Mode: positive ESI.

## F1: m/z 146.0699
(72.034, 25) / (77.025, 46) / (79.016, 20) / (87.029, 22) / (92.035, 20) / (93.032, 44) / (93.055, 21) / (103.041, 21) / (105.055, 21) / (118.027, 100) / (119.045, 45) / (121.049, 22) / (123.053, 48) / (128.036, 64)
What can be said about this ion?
No confident match or formula. Eluted at 22 s.

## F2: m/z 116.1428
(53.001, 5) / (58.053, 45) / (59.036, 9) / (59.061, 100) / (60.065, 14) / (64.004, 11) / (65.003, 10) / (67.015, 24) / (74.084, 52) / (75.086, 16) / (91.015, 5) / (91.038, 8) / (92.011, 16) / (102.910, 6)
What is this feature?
Ion formula probably C7H18N+. This scan alone may not settle the call. Much of the strong signal is not assigned to this ion. Eluted at 24 s.

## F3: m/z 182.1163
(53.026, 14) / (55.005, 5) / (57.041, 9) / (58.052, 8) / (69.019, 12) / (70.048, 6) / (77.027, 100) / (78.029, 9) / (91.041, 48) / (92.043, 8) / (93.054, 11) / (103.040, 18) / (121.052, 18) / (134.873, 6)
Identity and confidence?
Ion formula probably C10H16NO2+. This scan alone may not settle the call. Confidence 0.73. Eluted at 25 s.

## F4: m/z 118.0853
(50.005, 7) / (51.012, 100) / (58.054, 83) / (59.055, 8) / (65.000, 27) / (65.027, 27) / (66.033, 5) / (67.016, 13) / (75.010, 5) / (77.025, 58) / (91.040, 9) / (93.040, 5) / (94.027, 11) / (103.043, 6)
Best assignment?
Ion formula probably C5H12NO2+. This scan alone may not settle the call. Much of the strong signal is not assigned to this ion. Eluted at 27 s.

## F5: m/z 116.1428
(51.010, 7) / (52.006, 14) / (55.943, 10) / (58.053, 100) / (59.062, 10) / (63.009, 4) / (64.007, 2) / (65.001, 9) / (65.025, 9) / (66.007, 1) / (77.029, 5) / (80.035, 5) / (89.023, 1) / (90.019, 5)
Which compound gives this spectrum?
Ion formula probably C7H18N+. This scan alone may not settle the call. Much of the strong signal is not assigned to this ion. Eluted at 29 s.

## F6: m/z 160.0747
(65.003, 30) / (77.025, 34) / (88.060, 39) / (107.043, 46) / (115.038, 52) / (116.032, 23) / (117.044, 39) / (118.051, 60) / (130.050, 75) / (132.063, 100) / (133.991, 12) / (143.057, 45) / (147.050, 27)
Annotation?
Composition C10H10NO+; not identified further. This scan alone may not settle the call. Eluted at 31 s.

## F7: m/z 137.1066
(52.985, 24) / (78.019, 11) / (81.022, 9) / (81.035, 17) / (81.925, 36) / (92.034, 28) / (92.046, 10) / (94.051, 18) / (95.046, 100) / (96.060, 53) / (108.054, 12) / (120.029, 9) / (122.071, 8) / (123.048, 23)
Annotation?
Ion formula probably C8H13N2+. This scan alone may not settle the call. Eluted at 31 s.

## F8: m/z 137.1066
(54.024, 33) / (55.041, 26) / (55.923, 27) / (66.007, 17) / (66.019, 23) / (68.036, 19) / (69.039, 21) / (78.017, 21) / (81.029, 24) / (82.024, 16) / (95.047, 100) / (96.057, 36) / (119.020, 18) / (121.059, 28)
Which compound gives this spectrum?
Ion formula probably C8H13N2+. This scan alone may not settle the call. Much of the strong signal is not assigned to this ion. Eluted at 31 s.

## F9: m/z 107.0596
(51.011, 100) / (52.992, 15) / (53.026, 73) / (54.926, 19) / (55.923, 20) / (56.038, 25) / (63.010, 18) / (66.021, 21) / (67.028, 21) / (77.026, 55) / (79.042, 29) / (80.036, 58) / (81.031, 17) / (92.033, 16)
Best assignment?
Ion formula probably C6H7N2+. This scan alone may not settle the call. Confidence 0.79. Eluted at 33 s.
Peak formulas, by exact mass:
m/z 67.028 C3H3N2+ (loss of C3H4)

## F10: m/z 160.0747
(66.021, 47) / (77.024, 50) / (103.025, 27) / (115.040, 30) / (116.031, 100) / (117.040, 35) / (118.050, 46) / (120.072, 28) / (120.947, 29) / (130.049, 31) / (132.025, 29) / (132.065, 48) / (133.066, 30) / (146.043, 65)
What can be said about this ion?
Composition C10H10NO+; not identified further. This scan alone may not settle the call. Eluted at 33 s.

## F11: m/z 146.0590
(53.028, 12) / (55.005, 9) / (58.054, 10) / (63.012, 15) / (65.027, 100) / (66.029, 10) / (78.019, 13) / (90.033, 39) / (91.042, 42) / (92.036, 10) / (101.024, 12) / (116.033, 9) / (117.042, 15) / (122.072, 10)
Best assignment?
Ion formula probably C9H8NO+. This scan alone may not settle the call. Eluted at 34 s.

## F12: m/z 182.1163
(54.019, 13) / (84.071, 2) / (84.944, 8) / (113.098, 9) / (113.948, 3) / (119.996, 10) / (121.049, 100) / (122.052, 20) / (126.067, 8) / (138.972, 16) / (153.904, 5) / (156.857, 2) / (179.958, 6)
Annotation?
Ion formula probably C10H16NO2+. This scan alone may not settle the call. Much of the strong signal is not assigned to this ion. Eluted at 34 s.

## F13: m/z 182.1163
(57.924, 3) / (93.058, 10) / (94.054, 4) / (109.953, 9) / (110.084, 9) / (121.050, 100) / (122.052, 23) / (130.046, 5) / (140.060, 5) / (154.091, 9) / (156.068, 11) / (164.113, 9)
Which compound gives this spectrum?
Ion C10H16NO2+, likely [M+H]+ of C10H15NO2; structure open. This scan alone may not settle the call. Confidence 0.74. Eluted at 34 s.

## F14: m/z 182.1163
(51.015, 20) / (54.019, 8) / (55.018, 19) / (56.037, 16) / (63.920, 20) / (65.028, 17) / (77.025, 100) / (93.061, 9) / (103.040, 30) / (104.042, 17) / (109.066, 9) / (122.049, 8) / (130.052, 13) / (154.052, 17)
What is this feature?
Ion C10H16NO2+, likely [M+H]+ of C10H15NO2; structure open. This scan alone may not settle the call. Confidence 0.74. Eluted at 35 s.
Peak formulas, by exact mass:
m/z 109.066 C7H9O+ (loss of C3H7NO)
m/z 55.018 C3H3O+

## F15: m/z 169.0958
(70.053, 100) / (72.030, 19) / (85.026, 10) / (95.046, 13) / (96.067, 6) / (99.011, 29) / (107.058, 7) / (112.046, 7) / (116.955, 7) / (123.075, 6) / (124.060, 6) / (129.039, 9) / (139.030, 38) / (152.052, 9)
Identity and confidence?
Ion formula probably C8H13N2O2+. This scan alone may not settle the call. Confidence 0.84. Eluted at 35 s.

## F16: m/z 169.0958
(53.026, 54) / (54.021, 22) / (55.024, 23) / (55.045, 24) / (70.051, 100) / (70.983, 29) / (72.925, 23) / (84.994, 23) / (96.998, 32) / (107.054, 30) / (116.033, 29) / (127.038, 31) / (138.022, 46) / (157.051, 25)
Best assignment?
Ion formula probably C8H13N2O2+. This scan alone may not settle the call. Much of the strong signal is not assigned to this ion. Eluted at 35 s.

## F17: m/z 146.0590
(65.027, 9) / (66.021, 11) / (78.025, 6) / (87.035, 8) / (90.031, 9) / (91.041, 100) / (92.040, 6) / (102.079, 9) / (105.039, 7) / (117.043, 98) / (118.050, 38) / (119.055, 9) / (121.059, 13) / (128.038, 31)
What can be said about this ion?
Ion formula probably C9H8NO+. Eluted at 36 s.

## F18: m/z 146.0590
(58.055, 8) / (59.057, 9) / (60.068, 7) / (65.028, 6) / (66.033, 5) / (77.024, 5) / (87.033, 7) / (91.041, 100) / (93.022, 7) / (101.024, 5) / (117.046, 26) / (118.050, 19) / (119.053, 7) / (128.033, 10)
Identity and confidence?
Ion formula probably C9H8NO+. This scan alone may not settle the call. Confidence 0.82. Eluted at 38 s.
Peak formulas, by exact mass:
m/z 66.033 C4H4N+ (loss of C5H4O)

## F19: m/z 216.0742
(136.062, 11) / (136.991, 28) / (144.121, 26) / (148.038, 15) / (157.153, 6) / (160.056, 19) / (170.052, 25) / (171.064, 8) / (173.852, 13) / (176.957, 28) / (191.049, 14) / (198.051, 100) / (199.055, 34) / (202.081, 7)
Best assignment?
Ion formula probably C11H10N3O2+. This scan alone may not settle the call. Eluted at 39 s.

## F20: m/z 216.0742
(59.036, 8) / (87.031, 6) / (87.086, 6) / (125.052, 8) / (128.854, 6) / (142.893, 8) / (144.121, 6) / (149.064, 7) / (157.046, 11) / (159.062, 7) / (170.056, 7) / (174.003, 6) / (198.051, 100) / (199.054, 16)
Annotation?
Ion formula probably C11H10N3O2+. This scan alone may not settle the call. Much of the strong signal is not assigned to this ion. Eluted at 39 s.

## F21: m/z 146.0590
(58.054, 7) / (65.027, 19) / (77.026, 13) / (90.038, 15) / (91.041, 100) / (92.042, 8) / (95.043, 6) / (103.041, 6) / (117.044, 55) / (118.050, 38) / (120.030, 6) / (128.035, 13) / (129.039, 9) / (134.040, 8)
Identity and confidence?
Ion formula probably C9H8NO+. This scan alone may not settle the call. Confidence 0.82. Eluted at 40 s.

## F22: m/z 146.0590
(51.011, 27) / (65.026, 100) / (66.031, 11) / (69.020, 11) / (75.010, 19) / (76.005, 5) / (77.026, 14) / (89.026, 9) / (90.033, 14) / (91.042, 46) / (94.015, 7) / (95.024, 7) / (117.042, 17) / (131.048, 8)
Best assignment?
Ion formula probably C9H8NO+. This scan alone may not settle the call. Confidence 0.81. Eluted at 40 s.
Peak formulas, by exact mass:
m/z 90.033 C6H4N+ (loss of C3H4O)

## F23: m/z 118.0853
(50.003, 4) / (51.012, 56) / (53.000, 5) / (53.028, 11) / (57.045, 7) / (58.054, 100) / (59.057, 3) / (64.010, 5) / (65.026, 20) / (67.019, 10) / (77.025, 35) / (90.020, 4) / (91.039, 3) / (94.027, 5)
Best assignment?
Ion formula probably C5H12NO2+. This scan alone may not settle the call. Much of the strong signal is not assigned to this ion. Eluted at 40 s.

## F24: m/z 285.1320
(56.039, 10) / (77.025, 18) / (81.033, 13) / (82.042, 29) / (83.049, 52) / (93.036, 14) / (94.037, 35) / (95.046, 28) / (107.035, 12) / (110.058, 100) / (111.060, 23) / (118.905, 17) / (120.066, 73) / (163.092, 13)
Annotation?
Composition C15H17N4O2+; not identified further. Class: Carboxylic acids and derivatives. This scan alone may not settle the call. Confidence 0.91. Eluted at 42 s.
Candidates, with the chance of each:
CYCLO(-HIS-PHE), O=C1NC(Cc2cnc[nH]2)C(=O)NC1Cc1ccccc1 as [M+H]+ (40%)
Phe-his, NC(Cc1ccccc1)C(=O)NC(Cc1cnc[nH]1)C(=O)O as [M+H-H2O]+ (12%)
not listed (48%)
Peak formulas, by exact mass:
m/z 107.035 C4H3N4+
m/z 83.049 C5H7O+
m/z 81.033 C5H5O+

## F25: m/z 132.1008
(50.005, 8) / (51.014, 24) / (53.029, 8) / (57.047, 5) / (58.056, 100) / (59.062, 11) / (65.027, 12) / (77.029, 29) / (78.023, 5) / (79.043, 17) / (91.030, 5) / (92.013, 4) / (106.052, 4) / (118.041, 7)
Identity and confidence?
Ion formula probably C6H14NO2+. This scan alone may not settle the call. Much of the strong signal is not assigned to this ion. Eluted at 45 s.

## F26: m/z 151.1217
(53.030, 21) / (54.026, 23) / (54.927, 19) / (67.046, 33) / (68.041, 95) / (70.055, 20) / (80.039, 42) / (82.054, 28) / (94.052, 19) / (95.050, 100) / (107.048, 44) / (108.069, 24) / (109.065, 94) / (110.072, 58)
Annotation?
Ion formula probably C9H15N2+. Much of the strong signal is not assigned to this ion. Eluted at 47 s.

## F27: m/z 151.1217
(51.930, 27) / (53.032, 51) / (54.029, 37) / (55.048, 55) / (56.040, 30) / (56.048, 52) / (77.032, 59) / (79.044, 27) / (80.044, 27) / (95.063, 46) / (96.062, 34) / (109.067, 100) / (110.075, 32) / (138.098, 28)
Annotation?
Ion formula probably C9H15N2+. This scan alone may not settle the call. Much of the strong signal is not assigned to this ion. Eluted at 49 s.

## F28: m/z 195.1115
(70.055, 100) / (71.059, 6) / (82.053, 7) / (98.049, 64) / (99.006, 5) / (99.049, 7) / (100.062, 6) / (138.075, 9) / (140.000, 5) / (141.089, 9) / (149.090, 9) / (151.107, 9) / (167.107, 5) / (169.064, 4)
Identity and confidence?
Ion formula probably C10H15N2O2+. This scan alone may not settle the call. Eluted at 53 s.

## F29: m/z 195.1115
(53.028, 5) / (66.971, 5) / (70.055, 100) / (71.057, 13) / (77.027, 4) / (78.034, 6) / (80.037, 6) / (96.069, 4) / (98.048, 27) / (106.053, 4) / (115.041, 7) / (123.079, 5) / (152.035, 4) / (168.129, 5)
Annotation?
Ion formula probably C10H15N2O2+. This scan alone may not settle the call. Much of the strong signal is not assigned to this ion. Eluted at 53 s.

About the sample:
Sample origin: Antarctic bacteria
Instrument: Agilent QTOF
Run details: treatment: sodium nitroprusside (SNP)
Data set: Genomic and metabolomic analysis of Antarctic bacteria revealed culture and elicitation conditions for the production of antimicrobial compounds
